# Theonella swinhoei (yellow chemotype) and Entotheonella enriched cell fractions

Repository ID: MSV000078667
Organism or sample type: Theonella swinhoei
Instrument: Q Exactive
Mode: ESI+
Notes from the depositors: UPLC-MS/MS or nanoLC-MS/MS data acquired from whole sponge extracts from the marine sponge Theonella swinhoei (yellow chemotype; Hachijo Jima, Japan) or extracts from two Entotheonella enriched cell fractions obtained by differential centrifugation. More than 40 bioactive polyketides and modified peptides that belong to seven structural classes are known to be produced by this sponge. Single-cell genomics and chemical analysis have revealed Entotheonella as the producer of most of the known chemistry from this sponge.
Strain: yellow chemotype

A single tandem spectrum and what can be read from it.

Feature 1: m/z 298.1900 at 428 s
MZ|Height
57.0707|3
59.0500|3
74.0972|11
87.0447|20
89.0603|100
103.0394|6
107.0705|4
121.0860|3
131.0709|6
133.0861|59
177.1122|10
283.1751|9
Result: Fragments with one fitting formula: 89.0603 C4H9O2+, 87.0447 C4H7O2+, 74.0972 C4H12N+. Commonly read as 89.0603 (polyethylene glycol unit), though other structures fit.
